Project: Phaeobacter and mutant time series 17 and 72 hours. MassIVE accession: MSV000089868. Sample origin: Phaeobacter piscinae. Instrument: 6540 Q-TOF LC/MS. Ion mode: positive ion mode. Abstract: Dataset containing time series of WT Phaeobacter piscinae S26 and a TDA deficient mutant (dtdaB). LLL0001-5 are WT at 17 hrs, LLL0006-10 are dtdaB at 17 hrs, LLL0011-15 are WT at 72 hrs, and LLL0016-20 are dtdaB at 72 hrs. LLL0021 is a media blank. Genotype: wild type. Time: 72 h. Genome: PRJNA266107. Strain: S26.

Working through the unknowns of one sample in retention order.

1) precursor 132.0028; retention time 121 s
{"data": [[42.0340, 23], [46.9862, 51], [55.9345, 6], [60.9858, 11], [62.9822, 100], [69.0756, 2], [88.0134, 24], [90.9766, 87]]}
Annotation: Likely inorganic or metal-containing ion. Confidence 0.80.

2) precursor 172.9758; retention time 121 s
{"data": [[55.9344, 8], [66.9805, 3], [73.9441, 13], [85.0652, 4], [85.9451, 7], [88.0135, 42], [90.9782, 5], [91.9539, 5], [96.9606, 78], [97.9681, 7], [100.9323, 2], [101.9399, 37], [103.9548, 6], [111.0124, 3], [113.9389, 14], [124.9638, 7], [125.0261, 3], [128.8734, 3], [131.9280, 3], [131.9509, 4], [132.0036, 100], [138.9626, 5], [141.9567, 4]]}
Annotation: Likely inorganic or metal-containing ion. Confidence 0.80.

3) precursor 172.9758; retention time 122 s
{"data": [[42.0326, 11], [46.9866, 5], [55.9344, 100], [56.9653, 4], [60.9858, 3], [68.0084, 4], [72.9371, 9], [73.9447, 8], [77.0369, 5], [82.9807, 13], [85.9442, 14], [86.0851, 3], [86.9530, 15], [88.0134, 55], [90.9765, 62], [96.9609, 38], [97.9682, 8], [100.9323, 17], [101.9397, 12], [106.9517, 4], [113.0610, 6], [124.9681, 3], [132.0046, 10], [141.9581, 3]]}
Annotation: Likely inorganic or metal-containing ion. Confidence 0.80.

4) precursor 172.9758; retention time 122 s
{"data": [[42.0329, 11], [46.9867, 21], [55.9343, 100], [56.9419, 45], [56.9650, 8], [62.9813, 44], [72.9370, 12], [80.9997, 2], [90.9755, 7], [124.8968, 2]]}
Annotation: Likely inorganic or metal-containing ion. Confidence 0.80.

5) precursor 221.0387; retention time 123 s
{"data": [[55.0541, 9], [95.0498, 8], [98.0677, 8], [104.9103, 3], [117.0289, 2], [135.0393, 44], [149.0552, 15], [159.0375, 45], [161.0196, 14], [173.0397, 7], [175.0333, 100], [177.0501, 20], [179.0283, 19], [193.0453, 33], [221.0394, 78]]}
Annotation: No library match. No confident formula. Neutral losses: CO to 193.0453, CO2 to 177.0501, CH2O2 to 175.0333, C3H2O3 to 135.0393. Small ions: 95.0498 C6H7O+, 55.0541 C4H7+.

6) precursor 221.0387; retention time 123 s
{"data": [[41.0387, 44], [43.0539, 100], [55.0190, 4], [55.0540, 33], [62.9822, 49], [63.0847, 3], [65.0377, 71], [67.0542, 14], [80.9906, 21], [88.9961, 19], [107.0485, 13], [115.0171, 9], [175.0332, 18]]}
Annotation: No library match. No confident formula. Neutral losses: CH2O2 to 175.0332, C5H8O4 to 88.9961. Small ions: 67.0542 C5H7+, 55.0540 C4H7+, 41.0387 C3H5+.

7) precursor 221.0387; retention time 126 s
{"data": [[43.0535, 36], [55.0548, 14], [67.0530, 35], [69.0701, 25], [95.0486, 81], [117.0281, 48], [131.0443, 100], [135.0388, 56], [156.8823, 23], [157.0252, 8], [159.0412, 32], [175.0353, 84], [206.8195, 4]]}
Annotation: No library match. Candidate ion formulas, none certain: C6H9N2O7+ (68% of fragment height). If right, neutral C6H8N2O7, [M+H]+. Under C6H9N2O7+: fragments: 175.0353 C5H7N2O5+, 157.0252 C5H5N2O4+, 135.0388 C3H7N2O4+, 131.0443 C4H7N2O3+, 55.0548 C4H7+, 43.0535 C3H7+. Neutral losses: C3H2O3 to 135.0388.

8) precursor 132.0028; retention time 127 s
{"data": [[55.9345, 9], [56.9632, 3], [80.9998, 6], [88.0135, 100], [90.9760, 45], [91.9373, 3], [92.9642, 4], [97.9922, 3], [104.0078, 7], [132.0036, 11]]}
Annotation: Likely inorganic or metal-containing ion. A better scan would help confirm this. Confidence 0.77.

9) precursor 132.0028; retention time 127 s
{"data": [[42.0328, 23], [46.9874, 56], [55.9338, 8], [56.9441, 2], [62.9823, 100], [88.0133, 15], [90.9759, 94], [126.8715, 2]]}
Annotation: Likely inorganic or metal-containing ion. Confidence 0.80.

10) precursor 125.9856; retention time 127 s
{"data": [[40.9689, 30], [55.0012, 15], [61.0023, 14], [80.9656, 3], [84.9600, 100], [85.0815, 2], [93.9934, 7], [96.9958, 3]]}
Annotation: Likely inorganic or metal-containing ion. Confidence 0.80.

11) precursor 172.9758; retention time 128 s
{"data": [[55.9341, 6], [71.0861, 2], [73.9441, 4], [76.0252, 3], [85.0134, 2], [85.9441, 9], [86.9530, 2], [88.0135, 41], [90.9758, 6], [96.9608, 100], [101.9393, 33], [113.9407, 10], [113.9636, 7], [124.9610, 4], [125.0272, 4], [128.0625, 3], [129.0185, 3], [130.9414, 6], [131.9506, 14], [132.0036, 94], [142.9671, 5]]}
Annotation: Likely inorganic or metal-containing ion. Confidence 0.80.

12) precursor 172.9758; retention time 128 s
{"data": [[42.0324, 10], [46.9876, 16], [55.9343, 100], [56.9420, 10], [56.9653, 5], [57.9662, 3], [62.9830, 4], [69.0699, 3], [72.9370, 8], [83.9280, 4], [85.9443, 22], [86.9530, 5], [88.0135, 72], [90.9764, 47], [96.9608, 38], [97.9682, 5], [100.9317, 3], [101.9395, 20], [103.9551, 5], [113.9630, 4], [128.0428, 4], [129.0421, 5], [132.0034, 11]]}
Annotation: Likely inorganic or metal-containing ion. Confidence 0.80.

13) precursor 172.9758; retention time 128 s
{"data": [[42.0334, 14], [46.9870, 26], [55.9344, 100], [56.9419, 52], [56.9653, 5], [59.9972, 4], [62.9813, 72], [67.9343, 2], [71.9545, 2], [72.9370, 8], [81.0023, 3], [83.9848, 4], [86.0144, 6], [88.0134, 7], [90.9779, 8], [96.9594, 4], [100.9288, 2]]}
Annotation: Likely inorganic or metal-containing ion. Confidence 0.80.

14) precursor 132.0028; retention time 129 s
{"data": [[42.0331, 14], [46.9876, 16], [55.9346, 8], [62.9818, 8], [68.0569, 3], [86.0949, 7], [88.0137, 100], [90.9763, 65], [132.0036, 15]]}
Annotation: Reads as salt cluster ion (C3H4NO2Na2+). A better scan would help confirm this. Confidence 0.95.

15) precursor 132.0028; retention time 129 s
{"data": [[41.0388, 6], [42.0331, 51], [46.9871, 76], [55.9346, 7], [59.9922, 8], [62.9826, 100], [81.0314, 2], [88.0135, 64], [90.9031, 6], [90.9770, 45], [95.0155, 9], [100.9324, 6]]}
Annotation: Likely inorganic or metal-containing ion. Confidence 0.80.

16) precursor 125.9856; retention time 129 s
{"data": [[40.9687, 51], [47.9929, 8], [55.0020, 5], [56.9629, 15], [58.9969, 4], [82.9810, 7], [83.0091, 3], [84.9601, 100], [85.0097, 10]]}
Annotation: Likely inorganic or metal-containing ion. Confidence 0.80.

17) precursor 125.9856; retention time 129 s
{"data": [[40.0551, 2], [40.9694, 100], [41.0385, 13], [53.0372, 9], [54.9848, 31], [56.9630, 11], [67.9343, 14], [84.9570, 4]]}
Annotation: Likely inorganic or metal-containing ion. Confidence 0.80.

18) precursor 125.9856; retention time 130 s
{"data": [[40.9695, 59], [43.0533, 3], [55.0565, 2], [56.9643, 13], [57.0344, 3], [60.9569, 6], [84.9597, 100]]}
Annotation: Likely inorganic or metal-containing ion. Confidence 0.80.

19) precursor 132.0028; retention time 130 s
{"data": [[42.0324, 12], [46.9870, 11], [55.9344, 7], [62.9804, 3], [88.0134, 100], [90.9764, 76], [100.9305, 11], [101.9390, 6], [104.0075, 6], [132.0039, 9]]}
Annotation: Reads as salt cluster ion (C3H4NO2Na2+). A better scan would help confirm this. Confidence 0.95.
